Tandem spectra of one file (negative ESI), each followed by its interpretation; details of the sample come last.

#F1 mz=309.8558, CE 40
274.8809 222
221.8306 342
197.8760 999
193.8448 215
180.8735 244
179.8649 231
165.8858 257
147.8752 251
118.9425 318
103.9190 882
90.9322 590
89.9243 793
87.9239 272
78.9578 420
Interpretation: Reads as inorganic or metal-containing ion. (p = 0.80). Retention time: 1.4 min.

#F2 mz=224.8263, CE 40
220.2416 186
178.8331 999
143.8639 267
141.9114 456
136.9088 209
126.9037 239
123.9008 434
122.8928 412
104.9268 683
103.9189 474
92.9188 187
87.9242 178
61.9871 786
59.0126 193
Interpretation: Reads as inorganic or metal-containing ion. (p = 0.80) The spectrum may be mixed. Retention time: 1.3 min.

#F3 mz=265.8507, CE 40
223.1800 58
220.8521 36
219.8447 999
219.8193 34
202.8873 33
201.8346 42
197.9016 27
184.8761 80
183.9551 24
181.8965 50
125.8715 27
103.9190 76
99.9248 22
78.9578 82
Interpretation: Reads as inorganic or metal-containing ion. (p = 0.80). Retention time: 1.4 min.

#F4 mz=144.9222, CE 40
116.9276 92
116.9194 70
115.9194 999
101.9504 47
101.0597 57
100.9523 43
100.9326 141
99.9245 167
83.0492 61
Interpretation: Reads as inorganic or metal-containing ion. (p = 0.80). Retention time: 1.4 min.

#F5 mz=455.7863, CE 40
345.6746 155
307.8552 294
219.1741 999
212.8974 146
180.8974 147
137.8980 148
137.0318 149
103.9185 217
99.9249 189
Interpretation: Reads as inorganic or metal-containing ion. (p = 0.65). Retention time: 1.4 min.

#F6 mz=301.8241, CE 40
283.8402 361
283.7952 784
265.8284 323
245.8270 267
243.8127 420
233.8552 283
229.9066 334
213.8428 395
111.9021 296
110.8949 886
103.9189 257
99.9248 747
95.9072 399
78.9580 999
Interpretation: Reads as inorganic or metal-containing ion. (p = 0.80). Retention time: 1.4 min.

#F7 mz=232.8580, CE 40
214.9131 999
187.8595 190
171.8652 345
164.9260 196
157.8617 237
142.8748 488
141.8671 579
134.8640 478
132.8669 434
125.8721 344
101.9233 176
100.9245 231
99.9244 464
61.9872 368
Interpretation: Reads as inorganic or metal-containing ion. (p = 0.80) The spectrum may be mixed. Retention time: 1.3 min.

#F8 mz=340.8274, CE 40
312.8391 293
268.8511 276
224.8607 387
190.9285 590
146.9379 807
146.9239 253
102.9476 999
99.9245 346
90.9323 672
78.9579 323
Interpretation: Reads as inorganic or metal-containing ion. (p = 0.80) The spectrum may be mixed. Retention time: 1.4 min.

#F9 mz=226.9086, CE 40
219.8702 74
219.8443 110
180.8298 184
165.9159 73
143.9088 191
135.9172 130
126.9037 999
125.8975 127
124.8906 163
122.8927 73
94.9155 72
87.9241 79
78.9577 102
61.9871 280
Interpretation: Reads as inorganic or metal-containing ion. (p = 0.80) The spectrum may be mixed. Retention time: 1.4 min.

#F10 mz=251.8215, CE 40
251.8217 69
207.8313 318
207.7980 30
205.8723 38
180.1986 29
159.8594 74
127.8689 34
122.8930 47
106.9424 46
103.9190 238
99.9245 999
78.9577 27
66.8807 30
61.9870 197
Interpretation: Reads as inorganic or metal-containing ion. (p = 0.80) The spectrum may be mixed. Retention time: 1.4 min.

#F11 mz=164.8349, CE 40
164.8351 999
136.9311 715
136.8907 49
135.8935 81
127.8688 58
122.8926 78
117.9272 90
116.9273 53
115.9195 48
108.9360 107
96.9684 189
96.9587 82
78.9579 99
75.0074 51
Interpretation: Reads as inorganic or metal-containing ion. (p = 0.80) The spectrum may be mixed. Retention time: 1.3 min.

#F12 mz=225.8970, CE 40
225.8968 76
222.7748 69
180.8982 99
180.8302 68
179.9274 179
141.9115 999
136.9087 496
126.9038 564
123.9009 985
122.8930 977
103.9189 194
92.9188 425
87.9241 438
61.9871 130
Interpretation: Reads as inorganic or metal-containing ion. (p = 0.80). Retention time: 1.4 min.

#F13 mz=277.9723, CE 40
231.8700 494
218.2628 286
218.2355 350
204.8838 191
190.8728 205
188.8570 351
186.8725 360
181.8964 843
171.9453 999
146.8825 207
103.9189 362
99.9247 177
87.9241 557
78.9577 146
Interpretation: Reads as inorganic or metal-containing ion. (p = 0.80) The spectrum may be mixed. Retention time: 1.4 min.

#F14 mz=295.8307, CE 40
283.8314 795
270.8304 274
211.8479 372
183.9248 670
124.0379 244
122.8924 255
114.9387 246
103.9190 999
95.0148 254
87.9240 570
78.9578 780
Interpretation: Reads as inorganic or metal-containing ion. (p = 0.80). Retention time: 1.4 min.

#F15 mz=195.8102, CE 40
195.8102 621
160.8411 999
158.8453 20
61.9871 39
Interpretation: Reads as inorganic or metal-containing ion. (p = 0.80). Retention time: 1.4 min.

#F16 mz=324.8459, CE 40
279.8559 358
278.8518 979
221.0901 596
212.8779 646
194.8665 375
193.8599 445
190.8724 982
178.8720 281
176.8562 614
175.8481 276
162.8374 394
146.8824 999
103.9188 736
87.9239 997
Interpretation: Reads as inorganic or metal-containing ion. (p = 0.80) The spectrum may be mixed. Retention time: 1.4 min.

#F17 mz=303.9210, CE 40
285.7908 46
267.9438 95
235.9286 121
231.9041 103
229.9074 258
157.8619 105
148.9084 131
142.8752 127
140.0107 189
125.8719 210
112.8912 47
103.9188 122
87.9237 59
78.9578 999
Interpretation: Reads as inorganic or metal-containing ion. (p = 0.80) The spectrum may be mixed. Retention time: 1.3 min.

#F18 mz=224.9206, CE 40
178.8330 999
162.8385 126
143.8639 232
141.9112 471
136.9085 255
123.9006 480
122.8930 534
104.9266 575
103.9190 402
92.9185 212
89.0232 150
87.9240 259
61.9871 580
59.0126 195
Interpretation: Reads as inorganic or metal-containing ion. (p = 0.80) The spectrum may be mixed. Retention time: 1.3 min.

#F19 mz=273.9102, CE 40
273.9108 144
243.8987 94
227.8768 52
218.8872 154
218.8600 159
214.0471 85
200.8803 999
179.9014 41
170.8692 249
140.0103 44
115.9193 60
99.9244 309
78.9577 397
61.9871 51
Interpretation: Reads as inorganic or metal-containing ion. (p = 0.80). Retention time: 1.4 min.

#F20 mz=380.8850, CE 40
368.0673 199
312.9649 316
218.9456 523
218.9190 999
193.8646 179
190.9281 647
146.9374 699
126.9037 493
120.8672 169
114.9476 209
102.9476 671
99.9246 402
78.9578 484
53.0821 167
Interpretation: Reads as inorganic or metal-containing ion. (p = 0.65). Retention time: 1.4 min.

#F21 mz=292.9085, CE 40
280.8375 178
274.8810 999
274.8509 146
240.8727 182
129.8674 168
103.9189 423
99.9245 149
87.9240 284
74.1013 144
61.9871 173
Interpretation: Reads as inorganic or metal-containing ion. (p = 0.80) The spectrum may be mixed. Retention time: 1.4 min.

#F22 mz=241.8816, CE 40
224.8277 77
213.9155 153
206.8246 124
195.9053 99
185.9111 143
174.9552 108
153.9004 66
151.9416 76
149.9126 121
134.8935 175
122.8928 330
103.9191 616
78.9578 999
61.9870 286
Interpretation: Reads as inorganic or metal-containing ion. (p = 0.80) The spectrum may be mixed. Retention time: 1.4 min.

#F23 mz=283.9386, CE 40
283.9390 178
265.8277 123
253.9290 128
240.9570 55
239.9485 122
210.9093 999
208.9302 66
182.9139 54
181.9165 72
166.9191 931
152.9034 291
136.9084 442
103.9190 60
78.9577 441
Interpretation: Reads as inorganic or metal-containing ion. (p = 0.80). Retention time: 1.4 min.

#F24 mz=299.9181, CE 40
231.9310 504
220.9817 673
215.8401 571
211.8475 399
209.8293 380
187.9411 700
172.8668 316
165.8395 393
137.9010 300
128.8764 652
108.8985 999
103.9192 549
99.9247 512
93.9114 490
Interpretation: Reads as inorganic or metal-containing ion. (p = 0.80) The spectrum may be mixed. Retention time: 1.4 min.

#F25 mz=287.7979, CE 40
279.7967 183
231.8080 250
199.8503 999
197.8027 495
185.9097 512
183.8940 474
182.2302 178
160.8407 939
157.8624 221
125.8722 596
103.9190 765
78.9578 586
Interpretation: Reads as inorganic or metal-containing ion. (p = 0.80) The spectrum may be mixed. Retention time: 1.4 min.

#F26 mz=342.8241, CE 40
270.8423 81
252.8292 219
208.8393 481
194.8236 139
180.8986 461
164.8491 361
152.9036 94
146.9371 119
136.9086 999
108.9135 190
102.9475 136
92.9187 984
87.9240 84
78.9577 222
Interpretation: Reads as inorganic or metal-containing ion. (p = 0.80). Retention time: 1.3 min.

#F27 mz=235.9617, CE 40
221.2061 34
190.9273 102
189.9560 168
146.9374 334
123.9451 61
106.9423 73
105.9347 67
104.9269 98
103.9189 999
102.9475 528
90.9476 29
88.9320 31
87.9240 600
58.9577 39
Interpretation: Reads as inorganic or metal-containing ion. (p = 0.80) The spectrum may be mixed. Retention time: 1.4 min.

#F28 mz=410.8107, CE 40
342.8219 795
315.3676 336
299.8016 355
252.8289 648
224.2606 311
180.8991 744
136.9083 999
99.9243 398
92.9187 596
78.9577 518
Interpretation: Reads as inorganic or metal-containing ion. (p = 0.80). Retention time: 1.4 min.

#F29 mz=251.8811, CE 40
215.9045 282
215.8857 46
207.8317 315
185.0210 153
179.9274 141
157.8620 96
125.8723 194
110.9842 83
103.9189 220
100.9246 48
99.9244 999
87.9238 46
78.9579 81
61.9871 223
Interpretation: Reads as inorganic or metal-containing ion. (p = 0.80) The spectrum may be mixed. Retention time: 1.4 min.

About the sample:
Source: Edwardsiella tarda
MS platform: Agilent 6470A
Treatment: control (no arginine)
Medium: M9 minimal medium
Material: Bacterial cells
Time: 5 h
Strain: ATCC 15947
Run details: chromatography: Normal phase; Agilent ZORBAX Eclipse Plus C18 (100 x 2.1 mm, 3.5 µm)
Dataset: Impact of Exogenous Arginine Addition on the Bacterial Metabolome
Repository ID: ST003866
